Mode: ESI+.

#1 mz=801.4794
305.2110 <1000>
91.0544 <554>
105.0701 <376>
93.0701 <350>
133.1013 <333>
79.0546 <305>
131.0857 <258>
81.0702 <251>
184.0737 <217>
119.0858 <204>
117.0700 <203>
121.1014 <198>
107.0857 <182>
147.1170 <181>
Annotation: By mass alone: 147.1170 C11H15+, 133.1013 C10H13+, 131.0857 C10H11+, 121.1014 C9H13+, 119.0858 C9H11+, 117.0700 C9H9+, 107.0857 C8H11+, 105.0701 C8H9+, 93.0701 C7H9+, 91.0544 C7H7+, 81.0702 C6H9+, 79.0546 C6H7+. tR 10.3 min.

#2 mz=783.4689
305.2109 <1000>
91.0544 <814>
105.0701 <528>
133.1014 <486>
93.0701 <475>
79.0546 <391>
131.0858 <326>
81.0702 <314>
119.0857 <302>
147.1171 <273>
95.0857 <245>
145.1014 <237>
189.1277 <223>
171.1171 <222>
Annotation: By mass alone: 171.1171 C13H15+, 147.1171 C11H15+, 145.1014 C11H13+, 133.1014 C10H13+, 131.0858 C10H11+, 119.0857 C9H11+, 105.0701 C8H9+, 95.0857 C7H11+, 93.0701 C7H9+, 91.0544 C7H7+, 81.0702 C6H9+, 79.0546 C6H7+. tR 10.3 min.

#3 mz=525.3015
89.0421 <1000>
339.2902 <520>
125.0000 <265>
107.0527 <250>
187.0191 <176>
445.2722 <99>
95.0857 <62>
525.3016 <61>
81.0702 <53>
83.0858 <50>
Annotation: Formula candidates: C25H50O7PS+ (score 0.12, explains 100%). By mass alone: 95.0857 C7H11+, 83.0858 C6H11+, 81.0702 C6H9+. tR 10.4 min.

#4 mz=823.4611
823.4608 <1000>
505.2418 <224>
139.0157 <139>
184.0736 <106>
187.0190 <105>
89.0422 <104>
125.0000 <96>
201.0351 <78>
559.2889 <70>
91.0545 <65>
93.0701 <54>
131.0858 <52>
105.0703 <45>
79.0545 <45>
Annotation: By mass alone: 131.0858 C10H11+, 105.0703 C8H9+, 93.0701 C7H9+, 91.0545 C7H7+, 79.0545 C6H7+. tR 10.5 min.

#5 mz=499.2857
89.0422 <1000> "C4H9S+"
313.2736 <575> "C19H37O3+ loss of C4H11O4PS"
125.0000 <251> "C2H6O4P+"
107.0527 <239> "C4H11OS+"
187.0191 <164>
419.2566 <104> "C21H40O6P+ loss of C2H8OS"
95.0857 <63> "C7H11+"
499.2832 <61> "C23H48O7PS+ precursor"
85.1014 <46> "C6H13+"
81.0701 <41> "C6H9+"
Annotation: Ion formula probably C23H48O7PS+. Confidence 0.61. tR 10.3 min.
Candidates for C23H47O7PS [M+H]+, with the chance of each: 0.18 CCCCCCCCCCCCCCCC(=O)OCC(O)COP(=O)([O-])OCC[S+](C)C (in silico); 0.82 none of these

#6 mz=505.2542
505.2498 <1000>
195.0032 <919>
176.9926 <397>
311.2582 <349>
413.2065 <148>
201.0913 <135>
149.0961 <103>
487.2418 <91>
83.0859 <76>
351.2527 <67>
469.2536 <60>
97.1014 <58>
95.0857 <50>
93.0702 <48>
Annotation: Formula candidates: C22H43NaO9P+ (score 0.64, explains 95%). If right, neutral C22H43O9P, [M+Na]+. Under C22H43NaO9P+: assigned ions: 413.2065 C19H35NaO6P+, 351.2527 C21H35O4+, 311.2582 C19H35O3+, 201.0913 C13H13O2+, 195.0032 C3H9NaO6P+, 176.9926 C3H7NaO5P+, 149.0961 C10H13O+, 97.1014 C7H13+, 95.0857 C7H11+, 93.0702 C7H9+, 83.0859 C6H11+. tR 10.5 min.

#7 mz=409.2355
311.2579 <1000> "C19H35O3+ loss of H3PO4"
155.0107 <388> "C3H8O5P+"
98.9843 <180> "H4O4P+"
81.0702 <167> "C6H9+"
121.1013 <150> "C9H13+"
237.2217 <146> "C16H29O+ loss of C3H9O6P"
95.0857 <136> "C7H11+"
83.0858 <126> "C6H11+"
135.1170 <124> "C10H15+"
97.1014 <107> "C7H13+"
371.2199 <80> "C16H36O7P+ loss of C3H2"
219.2113 <74> "C16H27+ loss of C3H11O7P"
109.1014 <70> "C8H13+"
93.0701 <61> "C7H9+"
Annotation: Tentatively the lipid LPA 16:1 (C19H37O7P, [M+H]+). Confidence 0.56. tR 10.3 min.

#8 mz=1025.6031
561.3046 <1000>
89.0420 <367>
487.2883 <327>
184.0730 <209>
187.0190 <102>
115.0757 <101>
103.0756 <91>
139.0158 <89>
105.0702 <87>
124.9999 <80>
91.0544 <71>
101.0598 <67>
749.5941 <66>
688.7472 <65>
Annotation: By mass alone: 115.0757 C6H11O2+, 105.0702 C8H9+, 103.0756 C5H11O2+, 101.0598 C5H9O2+, 91.0544 C7H7+. tR 10.1 min.

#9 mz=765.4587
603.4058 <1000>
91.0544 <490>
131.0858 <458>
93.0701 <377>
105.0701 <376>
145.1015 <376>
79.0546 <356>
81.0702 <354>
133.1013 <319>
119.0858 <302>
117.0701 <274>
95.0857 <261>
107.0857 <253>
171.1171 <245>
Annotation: Losses from the precursor: C6H10O5 to 603.4058. By mass alone: 171.1171 C13H15+, 145.1015 C11H13+, 133.1013 C10H13+, 131.0858 C10H11+, 119.0858 C9H11+, 117.0701 C9H9+, 107.0857 C8H11+, 105.0701 C8H9+, 95.0857 C7H11+, 93.0701 C7H9+, 91.0544 C7H7+, 81.0702 C6H9+, 79.0546 C6H7+. tR 10.5 min.

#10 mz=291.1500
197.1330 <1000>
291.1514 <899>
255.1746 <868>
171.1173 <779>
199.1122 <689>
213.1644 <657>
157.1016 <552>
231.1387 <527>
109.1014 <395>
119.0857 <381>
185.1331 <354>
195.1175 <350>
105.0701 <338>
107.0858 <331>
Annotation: Losses from the precursor: HCl to 255.1746. By mass alone: 171.1173 C13H15+, 157.1016 C12H13+, 119.0857 C9H11+, 109.1014 C8H13+, 107.0858 C8H11+, 105.0701 C8H9+. tR 10.6 min.

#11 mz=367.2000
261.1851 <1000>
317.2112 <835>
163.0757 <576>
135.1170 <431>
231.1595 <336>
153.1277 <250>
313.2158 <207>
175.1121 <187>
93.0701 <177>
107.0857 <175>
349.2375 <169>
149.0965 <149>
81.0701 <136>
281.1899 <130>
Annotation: By mass alone: 153.1277 C10H17O+, 149.0965 C10H13O+, 135.1170 C10H15+, 107.0857 C8H11+, 93.0701 C7H9+, 81.0701 C6H9+. tR 10.4 min.

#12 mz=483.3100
311.2579 <1000> "C19H35O3+ loss of C11H8O2"
91.0544 <409> "C7H7+"
105.0701 <235> "C8H9+"
133.1014 <174> "C10H13+"
83.0858 <152> "C6H11+"
97.1014 <141> "C7H13+"
483.3152 <140> "C30H43O5+ precursor"
79.0546 <135> "C6H7+"
95.0493 <112> "C6H7O+"
93.0701 <96> "C7H9+"
81.0702 <94> "C6H9+"
117.0700 <81> "C9H9+"
143.0859 <78> "C11H11+"
131.0857 <75> "C10H11+"
Annotation: Ion formula probably C30H43O5+. This spectrum alone may not be enough to confirm it. Confidence 0.61. tR 10.3 min.
Candidates for C30H46O7 [M+H-2H2O]+, with the chance of each: 0.19 Cucurbitacin R, CC(C)(O)CCC(=O)C(C)(O)C1C(O)CC2(C)C3CC=C4C(CC(O)C(=O)C4(C)C)C3(C)C(=O)CC12C; 0.81 none of these

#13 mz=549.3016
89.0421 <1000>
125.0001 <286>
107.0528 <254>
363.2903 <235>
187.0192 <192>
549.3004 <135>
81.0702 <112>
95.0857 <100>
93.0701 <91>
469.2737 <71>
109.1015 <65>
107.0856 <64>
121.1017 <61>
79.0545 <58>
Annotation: Ion formula probably C26H41N6O7+. This spectrum alone may not be enough to confirm it. Some main peaks are unassigned, so the spectrum may be mixed. tR 10.2 min.

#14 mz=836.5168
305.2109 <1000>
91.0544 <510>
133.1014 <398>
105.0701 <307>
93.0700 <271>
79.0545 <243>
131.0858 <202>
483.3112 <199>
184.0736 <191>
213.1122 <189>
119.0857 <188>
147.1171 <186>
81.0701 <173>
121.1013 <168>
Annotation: By mass alone: 147.1171 C11H15+, 133.1014 C10H13+, 131.0858 C10H11+, 121.1013 C9H13+, 119.0857 C9H11+, 105.0701 C8H9+, 93.0700 C7H9+, 91.0544 C7H7+, 81.0701 C6H9+, 79.0545 C6H7+. tR 10.3 min.

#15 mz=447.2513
285.2426 <1000>
85.0287 <433> "C4H5O2+"
97.0286 <408> "C5H5O2+"
95.0857 <350> "C7H11+"
91.0392 <326> "C3H7O3+"
211.2061 <246> "C14H27O+"
81.0702 <229> "C6H9+"
127.0392 <229> "C6H7O3+"
109.1014 <201> "C8H13+"
85.1014 <190> "C6H13+"
155.0107 <155>
81.0338 <129> "C5H5O+"
123.1170 <113> "C9H15+"
97.1014 <110> "C7H13+"
Annotation: The ion is C27H36NaO4+. Another ion of the same compound would help confirm this. Confidence 0.96. tR 10.1 min.

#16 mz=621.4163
91.0543 <1000> "C7H7+"
105.0700 <712> "C8H9+"
305.2109 <660> "C19H29O3+"
133.1013 <517> "C10H13+"
93.0700 <511> "C7H9+"
79.0545 <487> "C6H7+"
131.0857 <396> "C10H11+"
81.0701 <348> "C6H9+"
147.1170 <348> "C11H15+"
119.0857 <336> "C9H11+"
145.1014 <269> "C11H13+"
189.1276 <268> "C13H17O+"
95.0856 <267> "C7H11+"
121.1013 <262> "C9H13+"
Annotation: Tentatively CCCCCCCCCCOCCOCCOCCOCCOCCOCCOCCOCCOCCOCCO or a related isomer (C30H62O11, [M+Na]+). Another ion of the same compound would help confirm this. Confidence 0.51. tR 10.3 min.

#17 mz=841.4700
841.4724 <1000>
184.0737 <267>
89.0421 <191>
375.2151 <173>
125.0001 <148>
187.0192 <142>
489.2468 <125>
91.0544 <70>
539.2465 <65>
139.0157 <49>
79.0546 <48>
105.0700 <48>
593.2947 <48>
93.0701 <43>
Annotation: By mass alone: 105.0700 C8H9+, 93.0701 C7H9+, 91.0544 C7H7+, 79.0546 C6H7+. tR 10.5 min.

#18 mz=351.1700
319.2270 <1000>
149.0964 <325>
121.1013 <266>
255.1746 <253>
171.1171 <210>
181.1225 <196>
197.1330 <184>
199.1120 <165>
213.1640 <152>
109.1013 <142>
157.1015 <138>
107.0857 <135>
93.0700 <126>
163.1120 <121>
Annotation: By mass alone: 171.1171 C13H15+, 163.1120 C11H15O+, 157.1015 C12H13+, 149.0964 C10H13O+, 121.1013 C9H13+, 109.1013 C8H13+, 107.0857 C8H11+, 93.0700 C7H9+. tR 10.6 min.

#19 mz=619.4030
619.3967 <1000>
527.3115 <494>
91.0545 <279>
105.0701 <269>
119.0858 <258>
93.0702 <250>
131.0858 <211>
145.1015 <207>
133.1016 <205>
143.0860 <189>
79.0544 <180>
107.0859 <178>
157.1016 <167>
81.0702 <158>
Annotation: By mass alone: 157.1016 C12H13+, 145.1015 C11H13+, 143.0860 C11H11+, 133.1016 C10H13+, 131.0858 C10H11+, 119.0858 C9H11+, 107.0859 C8H11+, 105.0701 C8H9+, 93.0702 C7H9+, 91.0545 C7H7+, 81.0702 C6H9+, 79.0544 C6H7+. tR 10.6 min.

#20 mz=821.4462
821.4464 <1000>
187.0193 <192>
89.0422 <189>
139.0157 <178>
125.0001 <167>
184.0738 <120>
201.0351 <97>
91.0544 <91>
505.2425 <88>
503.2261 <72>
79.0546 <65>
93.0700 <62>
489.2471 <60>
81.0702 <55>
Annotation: By mass alone: 93.0700 C7H9+, 91.0544 C7H7+, 81.0702 C6H9+, 79.0546 C6H7+. tR 10.5 min.

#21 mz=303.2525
285.2429 <1000> "C17H33O3+ loss of H2O"
95.0857 <881> "C7H11+"
285.2974 <683>
85.1014 <516> "C6H13+"
81.0702 <501> "C6H9+"
109.1014 <487> "C8H13+ loss of C9H22O4"
211.2060 <362> "C14H27O+ loss of C3H8O3"
97.1014 <242> "C7H13+"
123.1170 <213> "C9H15+ loss of C8H20O4"
83.0858 <202> "C6H11+"
111.1169 <157> "C8H15+ loss of C9H20O4"
229.2165 <132> "C14H29O2+ loss of C3H6O2"
137.1328 <119> "C10H17+ loss of C7H18O4"
255.2879 <112>
Annotation: Tentatively the lipid MG 14:0 (C17H34O4, [M+H]+). Confidence 0.61. tR 10.1 min.

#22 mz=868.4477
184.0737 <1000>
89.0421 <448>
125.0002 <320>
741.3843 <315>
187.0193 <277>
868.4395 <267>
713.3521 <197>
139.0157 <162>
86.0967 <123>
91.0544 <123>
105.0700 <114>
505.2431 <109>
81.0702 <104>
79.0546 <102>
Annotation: By mass alone: 105.0700 C8H9+, 91.0544 C7H7+, 86.0967 C5H12N+, 81.0702 C6H9+, 79.0546 C6H7+. tR 10.6 min.

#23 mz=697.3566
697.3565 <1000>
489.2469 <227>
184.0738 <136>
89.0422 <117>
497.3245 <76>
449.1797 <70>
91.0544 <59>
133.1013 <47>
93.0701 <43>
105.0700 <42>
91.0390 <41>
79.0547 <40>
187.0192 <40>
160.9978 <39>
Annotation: By mass alone: 133.1013 C10H13+, 105.0700 C8H9+, 93.0701 C7H9+, 91.0544 C7H7+, 91.0390 C3H7O3+, 79.0547 C6H7+. tR 10.4 min.

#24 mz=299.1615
299.1628 <1000> "C17H24NaO3+ precursor"
171.1170 <139> "C13H15+ loss of C4H9NaO3"
281.1897 <131>
157.1015 <121> "C12H13+ loss of C5H11NaO3"
143.0857 <119> "C11H11+ loss of C6H13NaO3"
119.0857 <117> "C9H11+ loss of C8H13NaO3"
145.1015 <109> "C11H13+ loss of C6H11NaO3"
131.0857 <103> "C10H11+ loss of C7H13NaO3"
129.0701 <98> "C10H9+ loss of C7H15NaO3"
91.0544 <91> "C7H7+"
81.0702 <90> "C6H9+"
105.0701 <89> "C8H9+ loss of C9H15NaO3"
117.0700 <88> "C9H9+ loss of C8H15NaO3"
133.1013 <88> "C10H13+ loss of C7H11NaO3"
Annotation: Ion formula probably C17H24NaO3+. Another ion of the same compound would help confirm this. Confidence 0.72. tR 10.3 min.

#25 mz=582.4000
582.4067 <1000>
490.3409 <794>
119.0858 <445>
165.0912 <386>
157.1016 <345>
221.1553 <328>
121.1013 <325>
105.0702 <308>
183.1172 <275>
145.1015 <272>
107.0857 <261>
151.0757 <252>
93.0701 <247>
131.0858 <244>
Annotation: Ion formula probably C40H53O3+. What was isolated is the M+1 isotope of that ion. Confidence 0.84. tR 10.5 min.

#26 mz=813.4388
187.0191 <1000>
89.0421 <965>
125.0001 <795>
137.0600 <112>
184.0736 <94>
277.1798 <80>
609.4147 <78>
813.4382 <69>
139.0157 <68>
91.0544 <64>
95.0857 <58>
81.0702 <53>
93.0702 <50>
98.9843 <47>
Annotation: By mass alone: 95.0857 C7H11+, 93.0702 C7H9+, 91.0544 C7H7+, 81.0702 C6H9+. tR 10.5 min.

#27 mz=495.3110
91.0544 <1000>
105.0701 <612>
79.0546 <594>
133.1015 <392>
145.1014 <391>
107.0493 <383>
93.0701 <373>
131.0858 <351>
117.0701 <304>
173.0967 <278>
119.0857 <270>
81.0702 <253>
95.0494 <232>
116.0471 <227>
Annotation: Formula candidates: C31H43O5+ (score 0.85, explains 96%). Under C31H43O5+: fragment formulas: 173.0967 C12H13O+, 145.1014 C11H13+, 133.1015 C10H13+, 131.0858 C10H11+, 119.0857 C9H11+, 117.0701 C9H9+, 107.0493 C7H7O+, 105.0701 C8H9+, 95.0494 C6H7O+, 93.0701 C7H9+, 91.0544 C7H7+, 81.0702 C6H9+, 79.0546 C6H7+. tR 10.4 min.

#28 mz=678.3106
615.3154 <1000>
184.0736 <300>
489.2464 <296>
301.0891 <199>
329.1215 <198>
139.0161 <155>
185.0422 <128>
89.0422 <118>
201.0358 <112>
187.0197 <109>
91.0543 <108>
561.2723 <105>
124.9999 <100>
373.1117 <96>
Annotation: By mass alone: 91.0543 C7H7+. tR 10.4 min.

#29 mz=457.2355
285.2207 <1000> "C20H29O+ loss of C3H9O6P"
98.9843 <985> "H4O4P+"
267.2109 <834> "C20H27+ loss of C3H11O7P"
359.2588 <589> "C23H35O3+ loss of H3PO4"
201.1641 <480> "C15H21+"
131.0858 <399> "C10H11+"
187.1484 <383> "C14H19+"
145.1014 <375> "C11H13+"
159.1172 <336> "C12H15+"
173.0213 <331> "C3H10O6P+"
173.1328 <293> "C13H17+"
133.1014 <249> "C10H13+"
117.0700 <242> "C9H9+"
119.0858 <240> "C9H11+"
Annotation: Tentatively the lipid LPA 20:5 (C23H37O7P, [M+H]+). Confidence 0.51. tR 10.2 min.

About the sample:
Source: Pseudo-nitzschia delicatissima
MS platform: Q-Exactive
Preparation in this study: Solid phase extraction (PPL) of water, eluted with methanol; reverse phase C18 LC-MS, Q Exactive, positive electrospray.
Extract: unfiltered
Material: culture dissolved organic matter
Title: Pseudonitzschia Metabolomes
MassIVE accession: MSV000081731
